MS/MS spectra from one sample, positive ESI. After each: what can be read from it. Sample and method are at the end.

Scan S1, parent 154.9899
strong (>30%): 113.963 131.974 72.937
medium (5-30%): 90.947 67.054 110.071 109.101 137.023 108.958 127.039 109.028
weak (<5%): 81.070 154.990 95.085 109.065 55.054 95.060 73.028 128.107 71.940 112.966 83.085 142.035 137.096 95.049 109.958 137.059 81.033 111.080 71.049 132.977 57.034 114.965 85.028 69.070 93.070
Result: Likely inorganic or metal-containing ion. Confidence 0.80. RT 0.2 min.

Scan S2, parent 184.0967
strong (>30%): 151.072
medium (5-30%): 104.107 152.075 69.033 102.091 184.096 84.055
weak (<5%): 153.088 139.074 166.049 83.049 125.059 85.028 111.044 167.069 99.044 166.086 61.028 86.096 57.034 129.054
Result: Ion formula probably C9H14NO3+. Some main peaks are unassigned, so the spectrum may be mixed. RT 0.3 min.

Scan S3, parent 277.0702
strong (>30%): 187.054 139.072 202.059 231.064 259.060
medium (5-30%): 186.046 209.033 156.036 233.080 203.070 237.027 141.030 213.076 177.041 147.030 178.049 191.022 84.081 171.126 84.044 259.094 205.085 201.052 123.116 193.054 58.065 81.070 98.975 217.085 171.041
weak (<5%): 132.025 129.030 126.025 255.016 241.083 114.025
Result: Ion formula probably C14H13O6+. A better scan would help confirm this. Some main peaks are unassigned, so the spectrum may be mixed. RT 0.3 min.

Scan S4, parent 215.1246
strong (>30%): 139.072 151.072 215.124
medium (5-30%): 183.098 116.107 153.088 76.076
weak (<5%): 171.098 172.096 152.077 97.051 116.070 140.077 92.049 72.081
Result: [M+H]+ of C7H14N6O2; best candidate, uncertain: 2-N,4-N-bis(methoxymethyl)-1,3,5-triazine-2,4,6-triamine, COCNc1nc(N)nc(NCOC)n1. Confidence 0.67. RT 0.3 min.
Annotated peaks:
76.076 C3H10NO+ (loss of C4H5N5O)
183.098 C6H11N6O+ (loss of CH4O)
215.124 C7H15N6O2+ (precursor)
Chance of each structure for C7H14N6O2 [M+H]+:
2-N,4-N-bis(methoxymethyl)-1,3,5-triazine-2,4,6-triamine, COCNc1nc(N)nc(NCOC)n1 (67%)
2-N,2-N-bis(methoxymethyl)-1,3,5-triazine-2,4,6-triamine, COCN(COC)c1nc(N)nc(N)n1 (10%)
not listed (23%)

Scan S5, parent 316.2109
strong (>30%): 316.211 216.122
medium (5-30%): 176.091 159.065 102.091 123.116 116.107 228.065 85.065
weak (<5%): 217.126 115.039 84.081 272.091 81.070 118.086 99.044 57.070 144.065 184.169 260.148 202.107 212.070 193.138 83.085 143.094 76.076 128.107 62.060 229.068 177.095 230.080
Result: [M+H]+ of C16H29NO5; best candidate, uncertain: COC(=O)CCC(=O)OCCN1C(C)(C)CC(O)CC1(C)C. Confidence 0.64. RT 0.3 min.
Annotated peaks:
84.081 C5H10N+
85.065 C5H9O+
102.091 C5H12NO+
115.039 C5H7O3+
116.107 C6H14NO+
123.116 C9H15+ (loss of C7H15NO5)
159.065 C7H11O4+ (loss of C9H19NO)
176.091 C7H14NO4+ (loss of C9H16O)
216.122 C10H18NO4+ (loss of C6H12O)
316.211 C16H30NO5+ (precursor)
Chance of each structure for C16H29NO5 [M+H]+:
COC(=O)CCC(=O)OCCN1C(C)(C)CC(O)CC1(C)C (64%)
C=C(CC(=O)OC)OOCCN1C(C)(C)CC(O)CC1(C)C (6%)
COC(=O)CCC(=O)OCCN1C(C)(C)CCC(O)C1(C)C (3%)
not listed (27%)

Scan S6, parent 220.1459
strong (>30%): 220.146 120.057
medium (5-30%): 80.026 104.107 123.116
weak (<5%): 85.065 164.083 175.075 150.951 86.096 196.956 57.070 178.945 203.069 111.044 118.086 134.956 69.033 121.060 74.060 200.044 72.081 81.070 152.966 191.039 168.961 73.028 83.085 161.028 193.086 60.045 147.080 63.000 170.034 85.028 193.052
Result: Likely formula C11H22ClNO ([M+H]+, ion C11H23ClNO+). Confidence 0.83. RT 0.3 min.
Annotated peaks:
80.026 C2H7ClN+ (loss of C9H16O)
85.065 C5H9O+ (loss of C6H14ClN)
104.107 C5H14NO+ (loss of C6H9Cl)
120.057 C5H11ClN+ (loss of C6H12O)
123.116 C9H15+ (loss of C2H8ClNO)
164.083 C7H15ClNO+ (loss of C4H8)
220.146 C11H23ClNO+ (precursor)
Chance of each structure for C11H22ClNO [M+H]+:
CC1(C)CC(O)CC(C)(C)N1CCCl (in silico) (17%)
not listed (83%)

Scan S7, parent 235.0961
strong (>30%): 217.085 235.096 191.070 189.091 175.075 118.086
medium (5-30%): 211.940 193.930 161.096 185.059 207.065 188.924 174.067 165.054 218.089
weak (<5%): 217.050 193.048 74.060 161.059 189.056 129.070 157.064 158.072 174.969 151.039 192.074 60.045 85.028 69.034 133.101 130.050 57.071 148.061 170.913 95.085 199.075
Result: Likely formula C13H14O4 ([M+H]+, ion C13H15O4+). Confidence 0.84. RT 0.3 min.
Annotated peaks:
161.096 C11H13O+ (loss of C2H2O3)
165.054 C9H9O3+ (loss of C4H6O)
175.075 C11H11O2+ (loss of C2H4O2)
185.059 C12H9O2+ (loss of CH6O2)
189.091 C12H13O2+ (loss of CH2O2)
191.070 C11H11O3+ (loss of C2H4O)
193.048 C10H9O4+ (loss of C3H6)
207.065 C11H11O4+ (loss of C2H4)
217.085 C13H13O3+ (loss of H2O)
235.096 C13H15O4+ (precursor)

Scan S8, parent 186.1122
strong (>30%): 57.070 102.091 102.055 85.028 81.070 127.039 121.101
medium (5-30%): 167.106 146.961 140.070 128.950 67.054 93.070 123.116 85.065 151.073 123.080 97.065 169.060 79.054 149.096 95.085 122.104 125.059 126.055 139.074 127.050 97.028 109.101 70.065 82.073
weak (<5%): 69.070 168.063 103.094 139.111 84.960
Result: Likely formula C9H15NO3 ([M+H]+, ion C9H16NO3+). Confidence 0.82. RT 0.5 min.
Annotated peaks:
57.070 C4H9+ (loss of C5H7NO3)
67.054 C5H7+ (loss of C4H9NO3)
69.070 C5H9+ (loss of C4H7NO3)
70.065 C4H8N+ (loss of C5H8O3)
79.054 C6H7+ (loss of C3H9NO3)
81.070 C6H9+ (loss of C3H7NO3)
85.028 C4H5O2+ (loss of C5H11NO)
85.065 C5H9O+ (loss of C4H7NO2)
93.070 C7H9+ (loss of C2H7NO3)
95.085 C7H11+ (loss of C2H5NO3)
97.028 C5H5O2+ (loss of C4H11NO)
97.065 C6H9O+ (loss of C3H7NO2)
102.055 C4H8NO2+ (loss of C5H8O)
102.091 C5H12NO+ (loss of C4H4O2)
109.101 C8H13+ (loss of CH3NO3)
123.080 C8H11O+ (loss of CH5NO2)
125.059 C7H9O2+ (loss of C2H7NO)
126.055 C6H8NO2+ (loss of C3H8O)
127.039 C6H7O3+ (loss of C3H9N)
139.074 C8H11O2+ (loss of CH5NO)
140.070 C7H10NO2+ (loss of C2H6O)
Chance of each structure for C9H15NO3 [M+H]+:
CC(=O)CC(=O)NC(=O)CC(C)C (in silico) (7%)
2-methyl-N-(3-oxobutanoyl)butanamide, CCC(C)C(=O)NC(=O)CC(C)=O (6%)
N-(3-oxobutanoyl)pentanamide, CCCCC(=O)NC(=O)CC(C)=O (4%)
not listed (83%)

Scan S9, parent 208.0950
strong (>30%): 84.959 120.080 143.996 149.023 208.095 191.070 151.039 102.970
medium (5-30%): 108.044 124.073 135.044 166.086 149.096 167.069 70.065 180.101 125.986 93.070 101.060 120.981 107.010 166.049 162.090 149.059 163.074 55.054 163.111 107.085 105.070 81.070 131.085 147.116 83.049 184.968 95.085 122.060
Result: Neutral losses: NH3 to 191.070, CO to 180.101, C2H2O to 166.086, C3H6 to 166.049. Small ions: 149.096 C10H13O+, 131.085 C10H11+, 122.060 C7H8NO+, 120.080 C8H10N+, 108.044 C6H6NO+, 107.085 C8H11+, 105.070 C8H9+, 101.060 C5H9O2+, 95.085 C7H11+, 93.070 C7H9+, 83.049 C5H7O+, 81.070 C6H9+, 70.065 C4H8N+, 55.054 C4H7+. Often a marker: 120.080 (phenylalanine immonium), 70.065 (proline immonium); isomers are possible. RT 0.5 min.

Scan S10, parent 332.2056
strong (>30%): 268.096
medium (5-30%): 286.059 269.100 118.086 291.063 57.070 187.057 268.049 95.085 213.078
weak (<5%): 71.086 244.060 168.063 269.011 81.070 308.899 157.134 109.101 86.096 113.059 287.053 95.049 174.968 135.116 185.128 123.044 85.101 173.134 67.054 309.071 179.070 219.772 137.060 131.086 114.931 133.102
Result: Ion formula probably C16H30NO6+. A better scan would help confirm this. RT 0.5 min.

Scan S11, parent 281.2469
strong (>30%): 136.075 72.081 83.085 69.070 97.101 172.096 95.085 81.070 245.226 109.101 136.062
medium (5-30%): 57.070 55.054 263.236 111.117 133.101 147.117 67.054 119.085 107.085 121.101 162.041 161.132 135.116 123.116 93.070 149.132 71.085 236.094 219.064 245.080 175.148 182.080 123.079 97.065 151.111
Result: The ion is C18H33O2+. Confidence 1.00. RT 0.6 min.
Annotated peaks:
55.054 C4H7+
57.070 C4H9+
67.054 C5H7+
69.070 C5H9+
71.085 C5H11+
81.070 C6H9+
83.085 C6H11+ (loss of C12H22O2)
93.070 C7H9+ (loss of C11H24O2)
95.085 C7H11+ (loss of C11H22O2)
97.065 C6H9O+ (loss of C12H24O)
97.101 C7H13+ (loss of C11H20O2)
107.085 C8H11+ (loss of C10H22O2)
109.101 C8H13+ (loss of C10H20O2)
111.117 C8H15+ (loss of C10H18O2)
119.085 C9H11+ (loss of C9H22O2)
123.079 C8H11O+ (loss of C10H22O)
123.116 C9H15+ (loss of C9H18O2)
133.101 C10H13+ (loss of C8H20O2)
135.116 C10H15+ (loss of C8H18O2)
147.117 C11H15+ (loss of C7H18O2)
149.132 C11H17+ (loss of C7H16O2)
151.111 C10H15O+ (loss of C8H18O)
245.226 C18H29+ (loss of 2 H2O)
263.236 C18H31O+ (loss of H2O)

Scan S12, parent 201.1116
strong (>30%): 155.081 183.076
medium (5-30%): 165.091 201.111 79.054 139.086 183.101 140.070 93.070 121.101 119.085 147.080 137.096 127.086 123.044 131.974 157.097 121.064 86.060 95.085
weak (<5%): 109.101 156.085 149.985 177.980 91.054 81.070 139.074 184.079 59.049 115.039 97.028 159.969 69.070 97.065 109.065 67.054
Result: Likely formula C10H16O4 ([M+H]+, ion C10H17O4+). Some main peaks are unassigned, so the spectrum may be mixed. RT 0.6 min.

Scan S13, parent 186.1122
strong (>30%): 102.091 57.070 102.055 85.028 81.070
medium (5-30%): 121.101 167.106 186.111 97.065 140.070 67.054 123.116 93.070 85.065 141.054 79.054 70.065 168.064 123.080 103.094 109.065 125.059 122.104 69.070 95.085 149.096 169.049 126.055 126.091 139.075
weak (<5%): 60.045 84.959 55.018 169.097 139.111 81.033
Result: Likely formula C9H15NO3 ([M+H]+, ion C9H16NO3+). Confidence 0.82. RT 0.6 min.
Annotated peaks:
55.018 C3H3O+ (loss of C6H13NO2)
57.070 C4H9+ (loss of C5H7NO3)
60.045 C2H6NO+ (loss of C7H10O2)
67.054 C5H7+ (loss of C4H9NO3)
69.070 C5H9+ (loss of C4H7NO3)
70.065 C4H8N+ (loss of C5H8O3)
79.054 C6H7+ (loss of C3H9NO3)
81.070 C6H9+ (loss of C3H7NO3)
85.028 C4H5O2+ (loss of C5H11NO)
85.065 C5H9O+ (loss of C4H7NO2)
93.070 C7H9+ (loss of C2H7NO3)
95.085 C7H11+ (loss of C2H5NO3)
97.065 C6H9O+ (loss of C3H7NO2)
102.055 C4H8NO2+ (loss of C5H8O)
102.091 C5H12NO+ (loss of C4H4O2)
109.065 C7H9O+ (loss of C2H7NO2)
123.080 C8H11O+ (loss of CH5NO2)
125.059 C7H9O2+ (loss of C2H7NO)
126.055 C6H8NO2+ (loss of C3H8O)
126.091 C7H12NO+ (loss of C2H4O2)
139.075 C8H11O2+ (loss of CH5NO)
140.070 C7H10NO2+ (loss of C2H6O)
141.054 C7H9O3+ (loss of C2H7N)
186.111 C9H16NO3+ (precursor)
Chance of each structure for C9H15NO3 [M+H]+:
CC(=O)CC(=O)NC(=O)CC(C)C (in silico) (7%)
2-methyl-N-(3-oxobutanoyl)butanamide, CCC(C)C(=O)NC(=O)CC(C)=O (6%)
N-(3-oxobutanoyl)pentanamide, CCCCC(=O)NC(=O)CC(C)=O (4%)
not listed (83%)

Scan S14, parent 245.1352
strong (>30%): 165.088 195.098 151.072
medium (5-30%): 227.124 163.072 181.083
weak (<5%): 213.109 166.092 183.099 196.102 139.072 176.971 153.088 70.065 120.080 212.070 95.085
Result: Likely formula C8H16N6O3 ([M+H]+, ion C8H17N6O3+). Confidence 0.70. RT 0.7 min.
Annotated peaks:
163.072 C6H7N6+ (loss of C2H10O3)
165.088 C6H9N6+ (loss of C2H8O3)
181.083 C6H9N6O+ (loss of C2H8O2)
195.098 C7H11N6O+ (loss of CH6O2)
213.109 C7H13N6O2+ (loss of CH4O)
227.124 C8H15N6O2+ (loss of H2O)
Chance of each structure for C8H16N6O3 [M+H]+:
COCNc1nc(NCO)nc(NCOC)n1 (30%)
COCN(COC)c1nc(N)nc(NCO)n1 (18%)
not listed (52%)

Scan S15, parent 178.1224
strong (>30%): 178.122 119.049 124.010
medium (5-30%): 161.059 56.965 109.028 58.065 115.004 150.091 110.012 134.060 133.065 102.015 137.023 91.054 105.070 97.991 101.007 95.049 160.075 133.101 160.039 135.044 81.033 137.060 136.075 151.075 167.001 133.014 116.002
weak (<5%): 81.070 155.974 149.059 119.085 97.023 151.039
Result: Ion formula probably C11H16NO+. RT 0.7 min.

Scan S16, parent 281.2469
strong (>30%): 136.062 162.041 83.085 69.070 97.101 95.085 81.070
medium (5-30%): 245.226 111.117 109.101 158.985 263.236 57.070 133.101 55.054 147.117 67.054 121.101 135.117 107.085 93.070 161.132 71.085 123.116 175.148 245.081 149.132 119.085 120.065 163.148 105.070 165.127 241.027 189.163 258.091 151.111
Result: The ion is C18H33O2+. Confidence 1.00. RT 0.8 min.
Annotated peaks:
55.054 C4H7+
57.070 C4H9+
67.054 C5H7+
69.070 C5H9+
71.085 C5H11+
81.070 C6H9+
83.085 C6H11+ (loss of C12H22O2)
93.070 C7H9+ (loss of C11H24O2)
95.085 C7H11+ (loss of C11H22O2)
97.101 C7H13+ (loss of C11H20O2)
105.070 C8H9+ (loss of C10H24O2)
107.085 C8H11+ (loss of C10H22O2)
109.101 C8H13+ (loss of C10H20O2)
111.117 C8H15+ (loss of C10H18O2)
119.085 C9H11+ (loss of C9H22O2)
123.116 C9H15+ (loss of C9H18O2)
133.101 C10H13+ (loss of C8H20O2)
135.117 C10H15+ (loss of C8H18O2)
147.117 C11H15+ (loss of C7H18O2)
149.132 C11H17+ (loss of C7H16O2)
151.111 C10H15O+ (loss of C8H18O)
163.148 C12H19+ (loss of C6H14O2)
165.127 C11H17O+ (loss of C7H16O)
245.226 C18H29+ (loss of 2 H2O)
263.236 C18H31O+ (loss of H2O)

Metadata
Organism or sample type: Alternaria
Instrument: Q Exactive
Preparation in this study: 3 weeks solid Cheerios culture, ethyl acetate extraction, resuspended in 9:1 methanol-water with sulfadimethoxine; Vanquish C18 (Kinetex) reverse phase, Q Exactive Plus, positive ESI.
Extract: ethyl acetate
Method: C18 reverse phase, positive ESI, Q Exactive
Time: 3 weeks
Material: fungal culture extract
Project: Chemical and Genetic Fungal Diversity
